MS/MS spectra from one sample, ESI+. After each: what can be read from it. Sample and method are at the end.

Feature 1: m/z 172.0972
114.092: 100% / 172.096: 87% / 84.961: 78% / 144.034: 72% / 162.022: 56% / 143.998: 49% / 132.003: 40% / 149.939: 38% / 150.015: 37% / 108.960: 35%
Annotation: Best ion formula, uncertain: C8H14NO3+. Some main peaks are unassigned, so the spectrum may be mixed. RT 276 s.

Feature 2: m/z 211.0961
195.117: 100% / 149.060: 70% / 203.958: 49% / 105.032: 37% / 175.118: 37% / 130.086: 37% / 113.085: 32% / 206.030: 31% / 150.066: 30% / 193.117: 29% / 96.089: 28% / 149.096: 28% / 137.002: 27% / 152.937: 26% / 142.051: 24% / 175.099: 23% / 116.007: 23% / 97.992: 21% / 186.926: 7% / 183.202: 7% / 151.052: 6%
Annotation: Best ion formula, uncertain: C11H15O4+. A better scan would help confirm this. Some main peaks are unassigned, so the spectrum may be mixed. RT 280 s.

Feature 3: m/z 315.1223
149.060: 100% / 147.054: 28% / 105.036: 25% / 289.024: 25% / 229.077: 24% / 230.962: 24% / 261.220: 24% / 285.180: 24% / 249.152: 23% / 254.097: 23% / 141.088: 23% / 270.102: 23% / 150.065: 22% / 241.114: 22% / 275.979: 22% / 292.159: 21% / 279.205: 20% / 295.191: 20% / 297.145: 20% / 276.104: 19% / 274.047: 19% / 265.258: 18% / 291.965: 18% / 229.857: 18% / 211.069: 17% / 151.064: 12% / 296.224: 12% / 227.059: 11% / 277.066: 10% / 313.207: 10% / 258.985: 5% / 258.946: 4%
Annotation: Best ion formula, uncertain: C18H19O5+. A better scan would help confirm this. Some main peaks are unassigned, so the spectrum may be mixed. RT 282 s.

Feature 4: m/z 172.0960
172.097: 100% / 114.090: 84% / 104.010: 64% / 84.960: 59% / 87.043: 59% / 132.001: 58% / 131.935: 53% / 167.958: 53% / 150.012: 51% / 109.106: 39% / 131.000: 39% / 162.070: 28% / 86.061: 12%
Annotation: Best ion formula, uncertain: C8H14NO3+. A better scan would help confirm this. Some main peaks are unassigned, so the spectrum may be mixed. RT 283 s.

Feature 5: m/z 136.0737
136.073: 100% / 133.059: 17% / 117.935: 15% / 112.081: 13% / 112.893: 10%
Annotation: Best ion formula, uncertain: C6H11NNaO+. A better scan would help confirm this. RT 290 s.

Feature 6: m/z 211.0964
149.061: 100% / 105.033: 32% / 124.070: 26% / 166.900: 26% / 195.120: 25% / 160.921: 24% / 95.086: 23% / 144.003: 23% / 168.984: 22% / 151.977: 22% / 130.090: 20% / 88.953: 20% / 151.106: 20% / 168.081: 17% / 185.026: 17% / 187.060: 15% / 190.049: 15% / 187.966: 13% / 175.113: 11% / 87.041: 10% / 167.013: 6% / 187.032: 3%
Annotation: Fragment formulas: 149.061 C9H9O2+, 105.033 C7H5O+, 95.086 C7H11+. Best ion formula, uncertain: C11H15O4+. Some main peaks are unassigned, so the spectrum may be mixed. RT 292 s.

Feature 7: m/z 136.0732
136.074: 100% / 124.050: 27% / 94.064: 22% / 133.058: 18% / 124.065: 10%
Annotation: Best ion formula, uncertain: C6H11NNaO+. A better scan would help confirm this. RT 295 s.

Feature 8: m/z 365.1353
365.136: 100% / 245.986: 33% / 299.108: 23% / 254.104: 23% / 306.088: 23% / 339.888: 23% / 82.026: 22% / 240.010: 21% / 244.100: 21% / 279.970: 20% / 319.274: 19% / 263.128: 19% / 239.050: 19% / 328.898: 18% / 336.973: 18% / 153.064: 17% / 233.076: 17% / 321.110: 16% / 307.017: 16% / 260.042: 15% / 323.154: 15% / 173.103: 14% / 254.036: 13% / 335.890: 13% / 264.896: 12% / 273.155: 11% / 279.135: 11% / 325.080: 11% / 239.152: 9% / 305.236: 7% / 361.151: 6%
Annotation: Precursor loses C3H2O3 to 279.135. Best ion formula, uncertain: C20H22NaO5+. This ion alone may not settle the call. Some main peaks are unassigned, so the spectrum may be mixed. RT 298 s.

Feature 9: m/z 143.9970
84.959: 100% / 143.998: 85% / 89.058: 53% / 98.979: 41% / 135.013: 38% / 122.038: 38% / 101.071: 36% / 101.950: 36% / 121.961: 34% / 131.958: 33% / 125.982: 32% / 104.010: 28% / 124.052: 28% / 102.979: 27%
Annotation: Likely inorganic or metal-containing ion. A better scan would help confirm this. (p = 0.53). RT 298 s.

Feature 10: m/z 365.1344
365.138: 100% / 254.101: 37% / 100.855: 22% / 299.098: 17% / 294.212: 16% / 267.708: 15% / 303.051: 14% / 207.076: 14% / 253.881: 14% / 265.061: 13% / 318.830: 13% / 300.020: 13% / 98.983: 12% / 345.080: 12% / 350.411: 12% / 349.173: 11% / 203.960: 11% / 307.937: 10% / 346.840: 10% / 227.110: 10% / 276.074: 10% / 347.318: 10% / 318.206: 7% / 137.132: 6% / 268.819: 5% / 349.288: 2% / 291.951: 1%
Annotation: Best ion formula, uncertain: C20H22NaO5+. This ion alone may not settle the call. Some main peaks are unassigned, so the spectrum may be mixed. RT 299 s.

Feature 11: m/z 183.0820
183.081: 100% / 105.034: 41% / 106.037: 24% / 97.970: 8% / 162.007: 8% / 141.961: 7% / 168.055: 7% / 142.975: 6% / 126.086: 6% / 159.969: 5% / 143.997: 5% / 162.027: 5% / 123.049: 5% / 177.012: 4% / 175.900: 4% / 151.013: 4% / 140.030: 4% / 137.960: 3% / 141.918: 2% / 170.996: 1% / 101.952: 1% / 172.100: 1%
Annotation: Precursor loses C6H6 to 105.034. Ion formula C13H11O+; adduct and structure open. A better scan would help confirm this. RT 305 s.

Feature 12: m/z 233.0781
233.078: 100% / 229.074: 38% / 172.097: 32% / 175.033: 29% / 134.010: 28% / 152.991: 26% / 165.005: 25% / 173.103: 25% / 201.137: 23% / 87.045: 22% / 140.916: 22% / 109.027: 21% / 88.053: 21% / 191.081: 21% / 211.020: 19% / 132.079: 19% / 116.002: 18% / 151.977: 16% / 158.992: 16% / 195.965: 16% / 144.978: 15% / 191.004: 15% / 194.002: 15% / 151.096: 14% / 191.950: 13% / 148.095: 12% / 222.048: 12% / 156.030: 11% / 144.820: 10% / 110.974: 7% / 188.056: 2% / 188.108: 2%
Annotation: Best ion formula, uncertain: C11H14NaO4+. This ion alone may not settle the call. Some main peaks are unassigned, so the spectrum may be mixed. RT 306 s.

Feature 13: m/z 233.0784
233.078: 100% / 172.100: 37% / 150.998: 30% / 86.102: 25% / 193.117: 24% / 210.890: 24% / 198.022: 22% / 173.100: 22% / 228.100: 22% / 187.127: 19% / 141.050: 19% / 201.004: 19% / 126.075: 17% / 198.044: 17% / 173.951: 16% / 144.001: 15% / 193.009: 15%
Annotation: Ion formula C11H14NaO4+; adduct and structure open. This ion alone may not settle the call. Some main peaks are unassigned, so the spectrum may be mixed. RT 307 s.

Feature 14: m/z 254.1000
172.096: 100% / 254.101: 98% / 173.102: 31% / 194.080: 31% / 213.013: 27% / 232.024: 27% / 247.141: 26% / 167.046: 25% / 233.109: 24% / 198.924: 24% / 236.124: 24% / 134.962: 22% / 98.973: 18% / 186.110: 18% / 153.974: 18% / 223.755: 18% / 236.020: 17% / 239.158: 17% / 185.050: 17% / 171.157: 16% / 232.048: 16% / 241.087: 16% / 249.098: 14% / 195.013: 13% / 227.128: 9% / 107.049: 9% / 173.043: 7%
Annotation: Precursor loses C2H4O2 to 194.080. Best ion formula, uncertain: C10H17NNaO5+. A better scan would help confirm this. RT 309 s.

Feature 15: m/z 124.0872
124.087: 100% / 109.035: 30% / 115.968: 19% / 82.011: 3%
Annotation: Best ion formula, uncertain: C6H10N3+. A better scan would help confirm this. RT 309 s.

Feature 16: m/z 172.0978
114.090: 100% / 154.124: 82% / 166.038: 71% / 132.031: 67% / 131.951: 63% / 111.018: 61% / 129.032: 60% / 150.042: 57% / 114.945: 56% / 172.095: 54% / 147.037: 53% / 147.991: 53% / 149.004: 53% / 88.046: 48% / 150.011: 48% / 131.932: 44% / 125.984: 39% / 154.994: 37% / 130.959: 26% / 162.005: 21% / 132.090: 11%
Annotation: No confident formula. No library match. RT 310 s.

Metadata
Species: Homo sapiens
Mass spectrometer: maXis (Bruker Daltonics maXis series)
Preparation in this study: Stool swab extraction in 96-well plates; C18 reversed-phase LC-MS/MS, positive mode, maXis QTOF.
Run details: material: human stool
Data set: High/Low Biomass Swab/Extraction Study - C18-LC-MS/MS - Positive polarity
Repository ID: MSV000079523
